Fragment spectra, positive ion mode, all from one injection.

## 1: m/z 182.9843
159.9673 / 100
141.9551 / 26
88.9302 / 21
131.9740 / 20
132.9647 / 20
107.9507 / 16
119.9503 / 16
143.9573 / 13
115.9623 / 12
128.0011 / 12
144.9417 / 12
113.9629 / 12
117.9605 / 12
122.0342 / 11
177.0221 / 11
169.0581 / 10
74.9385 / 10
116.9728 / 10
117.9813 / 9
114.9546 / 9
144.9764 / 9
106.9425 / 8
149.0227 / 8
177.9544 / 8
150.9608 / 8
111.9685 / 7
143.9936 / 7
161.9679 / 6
Reads as inorganic or metal-containing ion. This scan alone may not settle the call. Observed at 736 s.

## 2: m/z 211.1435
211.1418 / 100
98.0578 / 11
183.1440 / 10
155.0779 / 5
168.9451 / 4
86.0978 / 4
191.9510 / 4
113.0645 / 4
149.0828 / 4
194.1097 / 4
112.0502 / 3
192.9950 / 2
Likely formula C11H18N2O2 ([M+H]+, ion C11H19N2O2+). Observed at 699 s.

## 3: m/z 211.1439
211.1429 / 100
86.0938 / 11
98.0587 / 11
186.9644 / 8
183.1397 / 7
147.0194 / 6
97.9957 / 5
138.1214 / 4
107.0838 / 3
Likely formula C11H18N2O2 ([M+H]+, ion C11H19N2O2+). Observed at 704 s.

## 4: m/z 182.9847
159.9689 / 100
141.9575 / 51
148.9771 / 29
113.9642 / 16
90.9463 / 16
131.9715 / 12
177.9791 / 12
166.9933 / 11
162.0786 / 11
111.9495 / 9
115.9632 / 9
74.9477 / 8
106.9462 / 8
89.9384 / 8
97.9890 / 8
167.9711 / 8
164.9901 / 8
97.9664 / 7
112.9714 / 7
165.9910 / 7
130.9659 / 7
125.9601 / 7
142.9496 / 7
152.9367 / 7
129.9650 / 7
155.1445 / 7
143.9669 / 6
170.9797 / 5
Reads as inorganic or metal-containing ion. This scan alone may not settle the call. Observed at 741 s.

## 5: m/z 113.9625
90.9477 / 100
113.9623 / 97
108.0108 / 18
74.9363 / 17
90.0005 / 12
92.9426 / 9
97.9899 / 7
Reads as inorganic or metal-containing ion. This scan alone may not settle the call. Observed at 733 s.

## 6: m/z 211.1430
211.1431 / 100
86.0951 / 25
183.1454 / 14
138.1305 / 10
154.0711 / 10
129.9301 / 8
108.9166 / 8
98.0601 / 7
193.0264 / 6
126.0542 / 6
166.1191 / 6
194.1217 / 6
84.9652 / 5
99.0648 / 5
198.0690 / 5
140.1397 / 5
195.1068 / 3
Ion formula probably C11H19N2O2+. Observed at 694 s.

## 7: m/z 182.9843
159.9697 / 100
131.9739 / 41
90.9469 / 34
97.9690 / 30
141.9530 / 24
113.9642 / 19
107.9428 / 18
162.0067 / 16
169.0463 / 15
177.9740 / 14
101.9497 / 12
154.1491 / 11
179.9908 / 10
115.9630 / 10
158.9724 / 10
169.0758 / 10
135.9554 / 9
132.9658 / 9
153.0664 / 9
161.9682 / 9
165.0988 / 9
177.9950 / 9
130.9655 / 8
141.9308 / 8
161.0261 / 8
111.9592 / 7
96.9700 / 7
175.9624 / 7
Reads as inorganic or metal-containing ion. This scan alone may not settle the call. Observed at 735 s.

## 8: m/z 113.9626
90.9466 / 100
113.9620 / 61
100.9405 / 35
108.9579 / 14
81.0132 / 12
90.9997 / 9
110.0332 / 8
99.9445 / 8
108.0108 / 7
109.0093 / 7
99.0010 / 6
Reads as iron adduct ion (FeC2H4NO+). This scan alone may not settle the call. Observed at 741 s.

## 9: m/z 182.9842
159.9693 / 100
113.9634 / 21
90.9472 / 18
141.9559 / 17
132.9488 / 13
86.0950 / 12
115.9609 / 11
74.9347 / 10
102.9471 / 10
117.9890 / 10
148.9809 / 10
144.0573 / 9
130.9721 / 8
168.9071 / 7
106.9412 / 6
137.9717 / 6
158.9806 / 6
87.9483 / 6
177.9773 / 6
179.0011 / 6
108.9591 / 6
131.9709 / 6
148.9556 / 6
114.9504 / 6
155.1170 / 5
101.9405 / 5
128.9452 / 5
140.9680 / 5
Reads as inorganic or metal-containing ion. This scan alone may not settle the call. Observed at 735 s.

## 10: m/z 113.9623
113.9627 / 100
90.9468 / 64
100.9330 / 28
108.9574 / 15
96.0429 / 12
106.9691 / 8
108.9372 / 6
Reads as inorganic or metal-containing ion. Observed at 740 s.

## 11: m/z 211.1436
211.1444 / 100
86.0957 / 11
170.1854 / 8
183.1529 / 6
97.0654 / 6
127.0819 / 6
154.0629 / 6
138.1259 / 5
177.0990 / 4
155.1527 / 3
Likely formula C11H18N2O2 ([M+H]+, ion C11H19N2O2+). Observed at 710 s.

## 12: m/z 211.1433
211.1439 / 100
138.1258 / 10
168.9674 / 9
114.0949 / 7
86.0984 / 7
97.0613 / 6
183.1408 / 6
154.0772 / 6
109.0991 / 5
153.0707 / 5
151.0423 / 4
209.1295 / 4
Ion formula probably C11H19N2O2+. Observed at 696 s.

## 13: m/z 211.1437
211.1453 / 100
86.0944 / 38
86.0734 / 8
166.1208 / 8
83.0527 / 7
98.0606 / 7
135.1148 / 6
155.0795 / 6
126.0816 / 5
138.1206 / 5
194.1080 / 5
Ion formula C11H19N2O2+; adduct and structure open. This scan alone may not settle the call. Observed at 708 s.

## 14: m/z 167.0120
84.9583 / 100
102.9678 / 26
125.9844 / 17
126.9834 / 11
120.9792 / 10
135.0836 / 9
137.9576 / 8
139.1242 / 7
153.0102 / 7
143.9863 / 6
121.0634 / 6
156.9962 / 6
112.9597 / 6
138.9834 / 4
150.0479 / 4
Reads as inorganic or metal-containing ion. This scan alone may not settle the call. Observed at 741 s.

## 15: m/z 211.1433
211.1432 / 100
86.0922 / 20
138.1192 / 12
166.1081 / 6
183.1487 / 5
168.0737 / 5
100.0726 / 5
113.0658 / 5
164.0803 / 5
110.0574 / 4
Ion formula C11H19N2O2+; adduct and structure open. This scan alone may not settle the call. Observed at 709 s.

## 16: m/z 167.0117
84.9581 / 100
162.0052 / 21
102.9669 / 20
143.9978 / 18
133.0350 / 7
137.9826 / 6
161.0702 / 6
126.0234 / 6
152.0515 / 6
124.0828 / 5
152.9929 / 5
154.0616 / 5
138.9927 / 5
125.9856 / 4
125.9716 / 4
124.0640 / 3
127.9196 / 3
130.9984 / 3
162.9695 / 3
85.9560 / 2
Reads as inorganic or metal-containing ion. Observed at 742 s.

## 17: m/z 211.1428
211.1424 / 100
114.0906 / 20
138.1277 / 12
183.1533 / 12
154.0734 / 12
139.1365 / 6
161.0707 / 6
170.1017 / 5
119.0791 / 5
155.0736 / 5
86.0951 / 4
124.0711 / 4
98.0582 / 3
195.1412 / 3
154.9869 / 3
Tentatively Cyclo(proline-leucine), CC(C)CC1NC(=O)C2CCCN2C1=O or a related isomer (C11H18N2O2, [M+H]+). Observed at 701 s.

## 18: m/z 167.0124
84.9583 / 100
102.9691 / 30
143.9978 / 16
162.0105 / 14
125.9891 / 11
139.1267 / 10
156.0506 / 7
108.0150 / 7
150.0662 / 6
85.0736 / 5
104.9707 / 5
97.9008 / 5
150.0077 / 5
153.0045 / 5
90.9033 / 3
Reads as inorganic or metal-containing ion. Observed at 739 s.

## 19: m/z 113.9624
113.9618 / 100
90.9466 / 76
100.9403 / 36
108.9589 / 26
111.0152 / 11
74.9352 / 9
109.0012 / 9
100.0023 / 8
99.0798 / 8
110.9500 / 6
Reads as iron adduct ion (FeC2H4NO+). This scan alone may not settle the call. Observed at 739 s.

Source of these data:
Source given for the study: Homo sapiens
Acquired on: maXis
Preparation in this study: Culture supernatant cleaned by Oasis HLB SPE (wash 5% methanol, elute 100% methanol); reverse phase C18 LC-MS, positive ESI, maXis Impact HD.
Sample metadata: setting: anaerobic; material: culture supernatant; method: C18 reverse phase, positive ESI, maXis Impact HD; strain: Clostridium cadaveris CC88A; extract: SPE, 100% methanol elution; medium: reinforced clostridial medium
Title: HMP cultures full set
Repository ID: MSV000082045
